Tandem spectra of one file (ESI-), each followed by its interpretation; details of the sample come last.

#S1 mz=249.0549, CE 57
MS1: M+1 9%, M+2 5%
80.964 100 HO3S-
249.055 45 precursor
167.082 12 C8H11N2O2- (loss of H2O3S)
104.940 2
Ion C8H13N2O5S-, likely [M-H]- of C8H14N2O5S; structure open. Eluted at 106 s.

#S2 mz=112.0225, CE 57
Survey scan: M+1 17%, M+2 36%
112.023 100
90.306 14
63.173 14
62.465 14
Ion formula probably C4H3N2O2-. The selected precursor is its M+1 isotope peak. Eluted at 51 s.

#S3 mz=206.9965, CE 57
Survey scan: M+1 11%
79.956 100
206.996 39 precursor
80.964 34 HO3S-
71.049 3
179.002 3
127.039 2
73.952 2
136.023 2
52.982 2
Ion formula probably C6H7O6S-. Eluted at 105 s.

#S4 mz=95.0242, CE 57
95.024 100 precursor
67.029 59 C3H3N2- (loss of CO)
62.923 5
Ion formula probably C4H3N2O-. A better scan would help confirm this. Eluted at 35 s.
Structure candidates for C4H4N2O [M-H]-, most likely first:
- 14% 1H-pyrimidin-6-one, O=c1ccnc[nH]1
- 86% other

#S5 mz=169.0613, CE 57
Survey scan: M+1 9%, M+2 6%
139.051 100 C6H7N2O2- (loss of CH2O)
169.061 26 precursor
95.024 20 C4H3N2O- (loss of C3H6O2)
137.035 15 C6H5N2O2- (loss of CH4O)
110.012 7
Ion formula probably C7H9N2O3-. Eluted at 54 s.

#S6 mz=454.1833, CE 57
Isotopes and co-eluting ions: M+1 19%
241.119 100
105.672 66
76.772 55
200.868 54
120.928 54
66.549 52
Ion formula probably C18H27F3N3O7-. Another ion of the same compound would help confirm this. Some main peaks are unassigned, so the spectrum may be mixed. Eluted at 91 s.

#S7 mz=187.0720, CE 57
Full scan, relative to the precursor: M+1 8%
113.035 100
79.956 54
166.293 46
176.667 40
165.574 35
Ion formula C7H11N2O4-; adduct and structure open. A better scan would help confirm this. Some main peaks are unassigned, so the spectrum may be mixed. Eluted at 113 s.

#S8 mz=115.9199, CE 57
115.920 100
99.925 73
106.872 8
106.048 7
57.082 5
Likely inorganic or metal-containing ion. The spectrum may be mixed. Eluted at 28 s.

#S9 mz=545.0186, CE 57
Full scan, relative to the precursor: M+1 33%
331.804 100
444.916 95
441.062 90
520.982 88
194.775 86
Likely inorganic or metal-containing ion. Eluted at 24 s.

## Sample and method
MS platform: Thermo Q Exactive HF hybrid Orbitrap
Medium: Brain Heart Infusion
Run type: medium control
Material: bacterial growth medium
Dose: 20 µM
Treatment: vehicle (DMSO)
This injection: sample source: bacterial growth media
Study: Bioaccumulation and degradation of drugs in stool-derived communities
